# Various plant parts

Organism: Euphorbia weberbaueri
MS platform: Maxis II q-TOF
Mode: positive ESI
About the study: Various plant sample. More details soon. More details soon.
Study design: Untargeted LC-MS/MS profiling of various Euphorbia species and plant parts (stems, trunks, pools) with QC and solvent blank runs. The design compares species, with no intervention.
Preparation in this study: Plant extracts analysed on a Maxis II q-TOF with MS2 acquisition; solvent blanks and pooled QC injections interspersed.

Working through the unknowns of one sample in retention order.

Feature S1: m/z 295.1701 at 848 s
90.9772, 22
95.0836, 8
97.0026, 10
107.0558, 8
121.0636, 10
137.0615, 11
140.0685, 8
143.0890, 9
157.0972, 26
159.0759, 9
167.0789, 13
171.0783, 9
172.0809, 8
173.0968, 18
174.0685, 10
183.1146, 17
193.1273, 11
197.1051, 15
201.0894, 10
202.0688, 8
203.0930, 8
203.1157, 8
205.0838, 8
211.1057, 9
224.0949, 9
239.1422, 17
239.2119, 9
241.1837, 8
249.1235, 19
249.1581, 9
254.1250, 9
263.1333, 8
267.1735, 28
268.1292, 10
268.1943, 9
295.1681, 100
Ion formula probably C20H23O2+.

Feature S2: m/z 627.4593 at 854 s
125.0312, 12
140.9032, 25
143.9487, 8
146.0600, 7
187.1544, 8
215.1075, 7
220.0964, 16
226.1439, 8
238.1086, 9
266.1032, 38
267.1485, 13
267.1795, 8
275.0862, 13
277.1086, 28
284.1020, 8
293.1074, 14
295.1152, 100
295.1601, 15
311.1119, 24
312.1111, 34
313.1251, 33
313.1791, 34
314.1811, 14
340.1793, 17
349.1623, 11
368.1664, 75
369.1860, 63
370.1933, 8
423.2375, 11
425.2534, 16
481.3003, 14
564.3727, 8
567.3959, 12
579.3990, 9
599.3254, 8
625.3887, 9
Ion formula probably C39H63O6+. A better scan would help confirm this. Much of the strong signal is not assigned to this ion.

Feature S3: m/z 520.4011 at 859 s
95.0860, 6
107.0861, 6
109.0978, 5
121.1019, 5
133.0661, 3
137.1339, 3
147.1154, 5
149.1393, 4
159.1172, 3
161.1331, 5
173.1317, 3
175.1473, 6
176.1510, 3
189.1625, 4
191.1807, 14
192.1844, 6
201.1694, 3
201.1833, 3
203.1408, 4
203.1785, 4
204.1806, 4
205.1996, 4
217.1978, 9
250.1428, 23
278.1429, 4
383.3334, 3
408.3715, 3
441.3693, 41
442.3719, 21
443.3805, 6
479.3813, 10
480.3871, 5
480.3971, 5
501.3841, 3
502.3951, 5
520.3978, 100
Ion formula probably C31H54NO5+.
Annotated peaks: 95.0860: C7H11+; 107.0861: C8H11+; 121.1019: C9H13+; 133.0661: C9H9O+; 137.1339: C10H17+; 147.1154: C11H15+; 159.1172: C12H15+; 161.1331: C12H17+; 173.1317: C13H17+; 175.1473: C13H19+; 189.1625: C14H21+; 191.1807: C14H23+; 201.1833: C12H25O2+; 203.1408: C14H19O+; 203.1785: C15H23+; 250.1428: C14H20NO3+; 383.3334: C27H43O+; 441.3693: C30H49O2+ (loss of CH5NO3); 442.3719: C29H48NO2+ (loss of C2H6O3); 520.3978: precursor

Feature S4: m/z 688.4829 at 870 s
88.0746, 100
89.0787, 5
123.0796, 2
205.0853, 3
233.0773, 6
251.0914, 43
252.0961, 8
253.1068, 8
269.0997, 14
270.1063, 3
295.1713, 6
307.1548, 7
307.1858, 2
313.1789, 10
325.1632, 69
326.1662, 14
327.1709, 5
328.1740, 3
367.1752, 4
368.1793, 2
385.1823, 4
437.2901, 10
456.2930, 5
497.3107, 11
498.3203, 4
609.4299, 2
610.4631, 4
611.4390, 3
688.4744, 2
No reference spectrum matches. Formula candidates: C40H66NO8+ (93% of fragment height). Fragments with one fitting formula: 88.0746 C4H10NO+.

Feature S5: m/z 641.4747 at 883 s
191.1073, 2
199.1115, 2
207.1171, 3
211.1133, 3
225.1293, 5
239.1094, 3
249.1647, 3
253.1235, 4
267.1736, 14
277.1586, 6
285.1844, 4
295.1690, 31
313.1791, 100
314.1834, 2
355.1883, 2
Ion formula probably C40H65O6+.
Annotated peaks: 225.1293: C16H17O+; 253.1235: C17H17O2+; 267.1736: C19H23O+; 277.1586: C20H21O+; 285.1844: C19H25O2+; 295.1690: C20H23O2+; 313.1791: C20H25O3+

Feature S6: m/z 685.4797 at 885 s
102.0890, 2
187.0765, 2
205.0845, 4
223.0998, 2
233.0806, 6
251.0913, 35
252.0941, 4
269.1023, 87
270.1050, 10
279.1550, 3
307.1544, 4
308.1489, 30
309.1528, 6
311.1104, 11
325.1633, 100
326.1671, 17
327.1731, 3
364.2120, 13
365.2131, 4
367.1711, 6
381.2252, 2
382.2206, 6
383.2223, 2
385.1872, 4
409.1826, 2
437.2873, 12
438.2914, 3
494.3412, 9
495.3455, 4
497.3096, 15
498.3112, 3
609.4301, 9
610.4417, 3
Ion formula probably C40H65N2O7+. Another ion of the same compound would help confirm this.
Annotated peaks: 205.0845: C12H13O3+; 233.0806: C13H13O4+; 251.0913: C13H15O5+; 269.1023: C13H17O6+; 308.1489: C16H22NO5+; 311.1104: C15H19O7+; 325.1633: C17H25O6+; 364.2120: C20H30NO5+; 382.2206: C20H32NO6+; 437.2873: C25H41O6+; 494.3412: C28H48NO6+; 609.4301: C37H57N2O5+ (loss of C3H8O2)

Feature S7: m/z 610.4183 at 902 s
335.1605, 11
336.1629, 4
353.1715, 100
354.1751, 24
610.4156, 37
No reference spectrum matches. Formula candidates: C30H60NO11+ (89% of fragment height).

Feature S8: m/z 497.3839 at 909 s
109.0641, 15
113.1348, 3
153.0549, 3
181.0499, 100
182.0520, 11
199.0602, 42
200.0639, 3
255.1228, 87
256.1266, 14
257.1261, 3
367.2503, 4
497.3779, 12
Likely formula C29H52O6 ([M+H]+, ion C29H53O6+).
Annotated peaks: 109.0641: C7H9O+; 181.0499: C9H9O4+; 199.0602: C9H11O5+; 255.1228: C13H19O5+; 497.3779: precursor
